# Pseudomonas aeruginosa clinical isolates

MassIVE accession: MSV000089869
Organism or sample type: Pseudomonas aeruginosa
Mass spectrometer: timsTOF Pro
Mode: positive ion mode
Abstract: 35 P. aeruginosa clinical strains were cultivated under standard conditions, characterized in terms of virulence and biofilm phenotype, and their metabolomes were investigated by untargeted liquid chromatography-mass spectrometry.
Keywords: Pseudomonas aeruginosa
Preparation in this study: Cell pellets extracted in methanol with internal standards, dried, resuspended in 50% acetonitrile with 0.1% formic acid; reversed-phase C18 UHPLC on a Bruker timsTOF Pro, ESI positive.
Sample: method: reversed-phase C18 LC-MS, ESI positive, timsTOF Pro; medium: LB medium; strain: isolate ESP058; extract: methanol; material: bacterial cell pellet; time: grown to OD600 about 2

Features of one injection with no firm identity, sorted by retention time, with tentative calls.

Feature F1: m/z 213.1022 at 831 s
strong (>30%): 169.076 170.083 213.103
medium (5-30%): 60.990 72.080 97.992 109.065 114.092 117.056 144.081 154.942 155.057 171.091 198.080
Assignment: Ion formula C13H13N2O+; adduct and structure open. A better scan would help confirm this.

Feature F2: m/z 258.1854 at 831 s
strong (>30%): 258.185 [C17H24NO+ (precursor)]
medium (5-30%): 130.065 [C9H8N+] 158.061 [C10H8NO+] 159.068 [C10H9NO+•] 172.076 [C11H10NO+ (C6H14 lost)]
weak (<5%): 68.013 [C3H2NO+] 105.035 [C7H5O+] 120.045 [C7H6NO+] 131.070 144.080 146.059 160.071 173.079 185.082
Assignment: Ion C17H24NO+, likely [M+H]+ of C17H23NO; structure open. A better scan would help confirm this.
Structure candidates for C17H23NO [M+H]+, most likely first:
  2-n-octyl-4-hydroxyquinoline, CCCCCCCCc1cc(=O)c2ccccc2[nH]1 (0.18)
  2-(5-methylheptyl)-1H-quinolin-4-one, CCC(C)CCCCc1cc(=O)c2ccccc2[nH]1 (0.07)
  2-(4-methylheptyl)-1H-quinolin-4-one, CCCC(C)CCCc1cc(=O)c2ccccc2[nH]1 (0.03)
  something else (0.72)

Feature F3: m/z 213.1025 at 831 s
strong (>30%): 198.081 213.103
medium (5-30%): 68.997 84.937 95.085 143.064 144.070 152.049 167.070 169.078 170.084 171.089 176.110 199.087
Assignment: Ion C13H13N2O+, likely [M+H]+ of C13H12N2O; structure open.

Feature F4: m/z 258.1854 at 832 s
strong (>30%): 258.186 [C17H24NO+ (precursor)]
medium (5-30%): 130.065 [C9H8N+] 159.068 [C10H9NO+•] 172.077 [C11H10NO+ (C6H14 lost)]
weak (<5%): 68.013 [C3H2NO+] 120.044 [C7H6NO+] 131.070 145.052 146.058 158.060 [C10H8NO+] 160.071 173.079 185.080 186.091 [C12H12NO+ (C5H12 lost)]
Assignment: Tentatively 2-n-octyl-4-hydroxyquinoline, CCCCCCCCc1cc(=O)c2ccccc2[nH]1 (C17H23NO, [M+H]+).
Structure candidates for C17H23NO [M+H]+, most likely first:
  2-n-octyl-4-hydroxyquinoline, CCCCCCCCc1cc(=O)c2ccccc2[nH]1 (0.68)
  2-(6-methylheptyl)-1H-quinolin-4-one, CC(C)CCCCCc1cc(=O)c2ccccc2[nH]1 (0.03)
  something else (0.29)

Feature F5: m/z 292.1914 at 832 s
strong (>30%): 120.081 [C8H10N+]
medium (5-30%): 57.069 [C4H9+] 71.083 74.932 91.057 103.055 [C8H7+] 105.057 109.099 117.998 121.085 166.088 200.143 [C14H18N+ (C3H8O3 lost)] 205.078 221.099
Assignment: Ion C17H26NO3+, likely [M+H]+ of C17H25NO3; structure open. A better scan would help confirm this.
Structure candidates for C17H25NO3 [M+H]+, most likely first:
  Phe-C8:0, CCCCCCCC(=O)NC(Cc1ccccc1)C(=O)O (0.30)
  2-(5,5-dimethylhexanoylamino)-3-phenylpropanoic acid, CC(C)(C)CCCC(=O)NC(Cc1ccccc1)C(=O)O (0.03)
  something else (0.67)

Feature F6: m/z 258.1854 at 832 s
strong (>30%): 258.186 [C17H24NO+ (precursor)]
medium (5-30%): 130.065 [C9H8N+] 159.068 [C10H9NO+•] 172.076 [C11H10NO+ (C6H14 lost)]
weak (<5%): 92.063 120.044 [C7H6NO+] 131.071 158.060 [C10H8NO+] 160.072 173.079 186.091 [C12H12NO+ (C5H12 lost)]
Assignment: Tentatively 2-n-octyl-4-hydroxyquinoline, CCCCCCCCc1cc(=O)c2ccccc2[nH]1 (C17H23NO, [M+H]+). Class: Quinolines and derivatives.
Structure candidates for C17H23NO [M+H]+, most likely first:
  2-n-octyl-4-hydroxyquinoline, CCCCCCCCc1cc(=O)c2ccccc2[nH]1 (0.62)
  2-(6-methylheptyl)-1H-quinolin-4-one, CC(C)CCCCCc1cc(=O)c2ccccc2[nH]1 (0.05)
  2-(4-methylheptyl)-1H-quinolin-4-one, CCCC(C)CCCc1cc(=O)c2ccccc2[nH]1 (0.04)
  something else (0.29)

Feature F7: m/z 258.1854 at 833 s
strong (>30%): 258.186 [C17H24NO+ (precursor)]
medium (5-30%): 130.065 [C9H8N+] 159.068 [C10H9NO+•] 172.076 [C11H10NO+ (C6H14 lost)]
weak (<5%): 120.044 [C7H6NO+] 131.070 144.044 [C9H6NO+] 158.060 [C10H8NO+] 160.071 173.080
Assignment: Tentatively 2-n-octyl-4-hydroxyquinoline, CCCCCCCCc1cc(=O)c2ccccc2[nH]1 (C17H23NO, [M+H]+). Class: Quinolines and derivatives.
Structure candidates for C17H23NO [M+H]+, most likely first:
  2-n-octyl-4-hydroxyquinoline, CCCCCCCCc1cc(=O)c2ccccc2[nH]1 (0.69)
  2-(6-methylheptyl)-1H-quinolin-4-one, CC(C)CCCCCc1cc(=O)c2ccccc2[nH]1 (0.03)
  something else (0.28)

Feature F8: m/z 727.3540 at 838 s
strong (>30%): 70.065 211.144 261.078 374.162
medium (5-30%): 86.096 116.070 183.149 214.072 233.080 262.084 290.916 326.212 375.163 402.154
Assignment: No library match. Formula: undetermined. Fragments with one fitting formula: 116.070 C5H10NO2+, 70.065 C4H8N+.

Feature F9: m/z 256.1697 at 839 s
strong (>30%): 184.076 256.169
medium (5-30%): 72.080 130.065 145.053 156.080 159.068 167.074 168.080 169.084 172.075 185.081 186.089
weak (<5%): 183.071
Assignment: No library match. Ranked ion formulas (unconfirmed): C17H22NO+ 0.82. The first would be C17H21NO as [M+H]+. If C17H22NO+: peaks explained: 184.076 C12H10NO+, 172.075 C11H10NO+, 156.080 C11H10N+, 130.065 C9H8N+.

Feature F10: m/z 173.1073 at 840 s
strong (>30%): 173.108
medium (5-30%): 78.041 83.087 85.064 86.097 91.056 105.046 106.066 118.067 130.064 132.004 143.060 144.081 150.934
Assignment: Tentative composition C11H13N2+.

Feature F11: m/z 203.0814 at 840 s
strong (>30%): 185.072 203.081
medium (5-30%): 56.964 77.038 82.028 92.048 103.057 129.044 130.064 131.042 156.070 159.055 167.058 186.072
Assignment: Ion formula C11H11N2O2+; adduct and structure open. A better scan would help confirm this.

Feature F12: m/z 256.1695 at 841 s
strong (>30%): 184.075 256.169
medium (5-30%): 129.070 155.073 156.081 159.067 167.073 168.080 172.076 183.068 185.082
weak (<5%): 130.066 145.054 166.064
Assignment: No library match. Ranked ion formulas (unconfirmed): C17H22NO+ 0.89. The first would be C17H21NO as [M+H]+. If C17H22NO+: assigned ions: 184.075 C12H10NO+, 172.076 C11H10NO+, 156.081 C11H10N+, 130.066 C9H8N+, 129.070 C10H9+.

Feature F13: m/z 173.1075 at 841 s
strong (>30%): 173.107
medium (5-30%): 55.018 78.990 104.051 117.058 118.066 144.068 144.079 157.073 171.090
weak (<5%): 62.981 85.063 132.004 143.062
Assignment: Ion formula C11H13N2+; adduct and structure open.

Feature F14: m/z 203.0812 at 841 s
strong (>30%): 130.067 185.072 [C11H9N2O+ (H2O lost)] 203.083 [C11H11N2O2+ (precursor)]
medium (5-30%): 54.034 [C3H4N+] 84.957 97.065 105.037 120.042 130.041 [C9H6O+•] 131.050 [C9H7O+ (C2H4N2O lost)] 140.050 [C10H6N+ (CH5NO2 lost)] 159.067 184.063 186.071
Assignment: Tentatively Vasicinone, O=c1c2ccccc2nc2n1CCC2O (C11H10N2O2, [M+H]+).
Structure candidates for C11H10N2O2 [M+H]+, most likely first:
  Vasicinone, O=c1c2ccccc2nc2n1CCC2O (0.56)
  something else (0.44)

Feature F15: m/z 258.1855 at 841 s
strong (>30%): 159.068 [C10H9NO+•] 172.076 [C11H10NO+ (C6H14 lost)] 258.185 [C17H24NO+ (precursor)]
medium (5-30%): 120.046 130.066 [C9H8N+] 144.045 [C9H6NO+] 158.060 [C10H8NO+] 160.071 173.080 185.080
weak (<5%): 131.071 145.052 [C9H7NO+•] 146.060 [C9H8NO+] 184.077
Assignment: Tentatively 2-n-octyl-4-hydroxyquinoline, CCCCCCCCc1cc(=O)c2ccccc2[nH]1 (C17H23NO, [M+H]+).
Structure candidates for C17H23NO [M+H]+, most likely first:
  2-n-octyl-4-hydroxyquinoline, CCCCCCCCc1cc(=O)c2ccccc2[nH]1 (0.65)
  2-(6-methylheptyl)-1H-quinolin-4-one, CC(C)CCCCCc1cc(=O)c2ccccc2[nH]1 (0.03)
  something else (0.32)

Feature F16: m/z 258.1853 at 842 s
strong (>30%): 258.186 [C17H24NO+ (precursor)]
medium (5-30%): 130.065 [C9H8N+] 159.068 [C10H9NO+•] 172.076 [C11H10NO+ (C6H14 lost)]
weak (<5%): 68.013 [C3H2NO+] 120.045 [C7H6NO+] 131.069 144.045 [C9H6NO+] 145.051 158.061 [C10H8NO+] 160.072 173.080 184.074 186.091 [C12H12NO+ (C5H12 lost)]
Assignment: Tentatively 2-n-octyl-4-hydroxyquinoline, CCCCCCCCc1cc(=O)c2ccccc2[nH]1 (C17H23NO, [M+H]+). Class: Quinolines and derivatives.
Structure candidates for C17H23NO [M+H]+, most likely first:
  2-n-octyl-4-hydroxyquinoline, CCCCCCCCc1cc(=O)c2ccccc2[nH]1 (0.69)
  2-(6-methylheptyl)-1H-quinolin-4-one, CC(C)CCCCCc1cc(=O)c2ccccc2[nH]1 (0.03)
  something else (0.28)

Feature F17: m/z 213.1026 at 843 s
strong (>30%): 169.077 [C11H9N2+ (C2H4O lost)] 170.082 213.103 [C13H13N2O+ (precursor)]
medium (5-30%): 57.069 105.048 111.081 140.058 167.061 [C11H7N2+ (C2H6O lost)] 168.066 174.092 [C11H12NO+ (C2HN lost)] 198.079 [C12H10N2O+•]
weak (<5%): 142.065 [C10H8N+ (C3H5NO lost)]
Assignment: [M+H]+ of C13H12N2O, probably Harmine, COc1ccc2c(c1)[nH]c1c(C)nccc12.
Structure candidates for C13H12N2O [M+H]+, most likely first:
  Harmine, COc1ccc2c(c1)[nH]c1c(C)nccc12 (0.84)
  something else (0.16)

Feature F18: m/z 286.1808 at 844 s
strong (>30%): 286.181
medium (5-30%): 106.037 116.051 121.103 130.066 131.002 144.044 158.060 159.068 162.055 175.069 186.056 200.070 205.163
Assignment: Tentative composition C18H24NO2+.

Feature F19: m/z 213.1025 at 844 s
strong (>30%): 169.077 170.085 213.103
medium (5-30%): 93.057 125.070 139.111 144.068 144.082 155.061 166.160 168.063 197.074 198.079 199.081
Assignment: Ion formula C13H13N2O+; adduct and structure open. A better scan would help confirm this.

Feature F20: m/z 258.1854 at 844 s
strong (>30%): 258.185 [C17H24NO+ (precursor)]
medium (5-30%): 130.065 [C9H8N+] 159.068 [C10H9NO+•] 172.076 [C11H10NO+ (C6H14 lost)]
weak (<5%): 120.044 [C7H6NO+] 158.060 [C10H8NO+] 160.071 173.081
Assignment: Tentatively 2-n-octyl-4-hydroxyquinoline, CCCCCCCCc1cc(=O)c2ccccc2[nH]1 (C17H23NO, [M+H]+). Class: Quinolines and derivatives.
Structure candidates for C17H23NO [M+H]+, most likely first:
  2-n-octyl-4-hydroxyquinoline, CCCCCCCCc1cc(=O)c2ccccc2[nH]1 (0.69)
  2-(6-methylheptyl)-1H-quinolin-4-one, CC(C)CCCCCc1cc(=O)c2ccccc2[nH]1 (0.03)
  something else (0.28)

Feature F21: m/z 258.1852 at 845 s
strong (>30%): 258.185 [C17H24NO+ (precursor)]
medium (5-30%): 130.065 [C9H8N+] 159.068 [C10H9NO+•] 172.076 [C11H10NO+ (C6H14 lost)]
weak (<5%): 92.048 120.045 [C7H6NO+] 131.070 144.045 [C9H6NO+] 158.060 [C10H8NO+] 160.071 173.082 186.094
Assignment: Tentatively 2-n-octyl-4-hydroxyquinoline, CCCCCCCCc1cc(=O)c2ccccc2[nH]1 (C17H23NO, [M+H]+).
Structure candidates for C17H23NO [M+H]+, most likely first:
  2-n-octyl-4-hydroxyquinoline, CCCCCCCCc1cc(=O)c2ccccc2[nH]1 (0.69)
  2-(6-methylheptyl)-1H-quinolin-4-one, CC(C)CCCCCc1cc(=O)c2ccccc2[nH]1 (0.03)
  something else (0.28)

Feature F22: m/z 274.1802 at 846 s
strong (>30%): 159.068 [C10H9NO+•] 274.179 [C17H24NO2+ (precursor)]
medium (5-30%): 57.069 [C4H9+] 104.060 116.053 120.045 [C7H6NO+] 130.067 144.044 [C9H6NO+] 147.068 [C9H9NO+•] 158.060 [C10H8NO+] 160.070 175.028 186.090 198.091
Assignment: Ion C17H24NO2+, likely [M+H]+ of C17H23NO2; structure open. Class: Quinolines and derivatives.
Structure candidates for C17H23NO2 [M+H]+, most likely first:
  2-heptyl-1-methoxy-4(1H)-quinolinone, CCCCCCCc1cc(=O)c2ccccc2n1OC (0.13)
  2-(8-hydroxyoctyl)-1H-quinolin-4-one, O=c1cc(CCCCCCCCO)[nH]c2ccccc12 (0.06)
  2-n-octyl-4-hydroxyquinoline N-oxide, CCCCCCCCc1cc(O)c2ccccc2[n+]1[O-] (0.04)
  something else (0.77)

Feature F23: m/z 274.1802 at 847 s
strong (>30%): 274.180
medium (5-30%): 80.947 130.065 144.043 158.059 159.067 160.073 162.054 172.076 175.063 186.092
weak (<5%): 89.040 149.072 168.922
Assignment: Ion formula C17H24NO2+; adduct and structure open. A better scan would help confirm this.

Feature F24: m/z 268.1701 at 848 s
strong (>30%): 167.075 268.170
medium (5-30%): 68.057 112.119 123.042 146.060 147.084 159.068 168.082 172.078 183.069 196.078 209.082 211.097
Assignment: Tentative composition C18H22NO+.

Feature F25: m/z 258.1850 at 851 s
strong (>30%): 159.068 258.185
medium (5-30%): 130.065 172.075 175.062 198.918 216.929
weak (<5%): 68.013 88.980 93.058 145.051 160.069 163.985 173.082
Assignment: Ion C17H24NO+, likely [M+H]+ of C17H23NO; structure open.

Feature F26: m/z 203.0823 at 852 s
strong (>30%): 185.071 [C11H9N2O+ (H2O lost)] 203.082 [C11H11N2O2+ (precursor)]
medium (5-30%): 65.039 [C5H5+] 82.029 [C4H4NO+] 104.028 105.034 [C7H5O+ (C4H6N2O lost)] 105.046 119.060 [C7H7N2+ (C4H4O2 lost)] 130.029 130.039 130.065 [C9H8N+ (C2H3NO2 lost)] 132.046 140.051 144.053
Assignment: [M+H]+ of C11H10N2O2; a weak lead is Vasicinone, O=c1c2ccccc2nc2n1CCC2O or something close to it.
Structure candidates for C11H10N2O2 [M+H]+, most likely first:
  Vasicinone, O=c1c2ccccc2nc2n1CCC2O (0.43)
  something else (0.57)

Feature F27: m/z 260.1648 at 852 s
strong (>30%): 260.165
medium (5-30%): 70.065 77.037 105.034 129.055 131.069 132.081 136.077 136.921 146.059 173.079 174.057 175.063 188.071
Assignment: [M+H]+ of C16H21NO2; a weak lead is 2-heptyl-3-hydroxy-4(1H)-Quinolone, CCCCCCCc1nc2ccccc2c(O)c1O or something close to it.

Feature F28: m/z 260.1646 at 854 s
strong (>30%): 146.060 [C9H8NO+] 260.164 [C16H22NO2+ (precursor)]
medium (5-30%): 93.058 [C6H7N+•] 125.036 130.065 [C9H8N+] 133.970 142.065 [C10H8N+] 147.069 [C9H9NO+•] 158.058 173.080 175.061 188.070 [C11H10NO2+ (C5H12 lost)] 189.068 202.087 [C12H12NO2+ (C4H10 lost)]
Assignment: Tentatively 2-heptyl-3-hydroxy-4(1H)-Quinolone, CCCCCCCc1nc2ccccc2c(O)c1O (C16H21NO2, [M+H]+). Class: Quinolines and derivatives.
Structure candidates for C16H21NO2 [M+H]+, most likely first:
  2-heptyl-3-hydroxy-4(1H)-Quinolone, CCCCCCCc1nc2ccccc2c(O)c1O (0.66)
  something else (0.34)

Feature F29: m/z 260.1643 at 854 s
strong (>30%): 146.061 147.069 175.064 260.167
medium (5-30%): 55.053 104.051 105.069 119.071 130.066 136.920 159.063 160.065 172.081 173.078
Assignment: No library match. Formula: undetermined. Fragments with one fitting formula: 130.066 C9H8N+, 105.069 C8H9+.
